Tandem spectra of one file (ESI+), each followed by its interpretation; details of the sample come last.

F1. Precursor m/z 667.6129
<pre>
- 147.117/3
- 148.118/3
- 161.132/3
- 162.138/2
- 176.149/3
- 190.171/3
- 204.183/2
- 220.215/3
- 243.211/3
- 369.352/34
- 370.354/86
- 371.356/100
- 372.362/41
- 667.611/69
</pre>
Candidate ion formulas, none certain: C44H79N2O2+ (72% of fragment height). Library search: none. Retention time: 632 s.

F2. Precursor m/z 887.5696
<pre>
- 133.103/1
- 269.227/2
- 283.020/1
- 341.305/9 (C21H41O3+)
- 431.461/2
- 627.531/100
- 693.531/2
- 725.563/1
- 726.540/1
- 887.564/14 (C47H84O13P+ precursor)
</pre>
Tentatively the lipid PI 38:4 (C47H83O13P, [M+H]+). Retention time: 354 s.

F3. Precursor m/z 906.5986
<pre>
- 629.550/100 (C41H73O4+)
- 805.542/1
- 889.576/13 (C47H86O13P+ (loss of NH3))
- 906.607/14 (C47H89NO13P+ precursor)
</pre>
Tentatively the lipid PI 38:3 (C47H85O13P, [M+NH4]+). Retention time: 369 s.

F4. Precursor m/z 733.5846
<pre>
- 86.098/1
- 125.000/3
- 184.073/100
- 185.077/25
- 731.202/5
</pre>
Candidate ion formulas, none certain: C40H82N2O7P+ (89% of fragment height). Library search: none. Retention time: 378 s.

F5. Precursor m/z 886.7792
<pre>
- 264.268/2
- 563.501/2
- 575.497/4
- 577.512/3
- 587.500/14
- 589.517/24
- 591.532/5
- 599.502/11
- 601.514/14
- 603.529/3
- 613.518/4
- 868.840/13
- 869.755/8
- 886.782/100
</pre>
Composition C56H104NO6+; not identified further. Retention time: 625 s.

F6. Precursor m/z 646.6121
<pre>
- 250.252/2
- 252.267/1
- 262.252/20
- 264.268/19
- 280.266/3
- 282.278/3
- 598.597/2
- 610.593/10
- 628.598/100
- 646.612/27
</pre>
Composition C42H80NO3+; not identified further. Retention time: 493 s.

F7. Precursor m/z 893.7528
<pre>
- 165.092/7 (C10H13O2+)
- 429.371/100 (C29H49O2+)
- 430.362/6
- 447.391/8
- 613.517/12 (C40H69O4+)
- 614.516/14
- 615.526/19
- 616.525/37 (C43H68O2+•)
- 616.550/6
- 711.535/14
- 713.544/3
- 876.461/7
- 876.551/13
- 893.752/10 (C58H101O6+ precursor)
</pre>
Tentative composition C58H101O6+. Retention time: 336 s.

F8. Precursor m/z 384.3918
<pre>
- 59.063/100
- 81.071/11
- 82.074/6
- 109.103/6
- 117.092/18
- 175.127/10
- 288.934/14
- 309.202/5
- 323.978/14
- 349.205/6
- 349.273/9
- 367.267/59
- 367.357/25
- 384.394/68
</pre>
Low-mass fragments fit 117.092 C6H13O2+, 109.103 C8H13+, 81.071 C6H9+. Formula: undetermined. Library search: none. Retention time: 253 s.

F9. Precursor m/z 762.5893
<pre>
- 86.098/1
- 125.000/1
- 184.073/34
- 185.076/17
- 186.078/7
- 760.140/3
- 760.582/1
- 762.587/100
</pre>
Likely the lipid PC 34:1 (C42H82NO8P, [M+H]+). What was isolated is the M+2 isotope of that ion. Retention time: 409 s.

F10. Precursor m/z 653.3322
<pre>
- 184.068/6
- 401.216/3
- 447.167/32
- 622.316/4 (C32H47N4NaO5S+•)
- 653.331/100 (C33H50N4NaO6S+ precursor)
</pre>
Tentative composition C33H50N4NaO6S+. Retention time: 280 s.
Possible structures for C33H50N4O6S [M+Na]+ (probability): 31% Remikiren, CC(C)(C)S(=O)(=O)CC(Cc1ccccc1)C(=O)NC(Cc1cnc[nH]1)C(=O)NC(CC1CCCCC1)C(O)C(O)C1CC1 | 69% other

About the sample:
Organism: Homo sapiens
Sample: treatment: aromatase inhibitor therapy; method: positive mode; material: serum; time: 3 months; clinical group: stopped therapy within 6 months due to arthralgia
Title: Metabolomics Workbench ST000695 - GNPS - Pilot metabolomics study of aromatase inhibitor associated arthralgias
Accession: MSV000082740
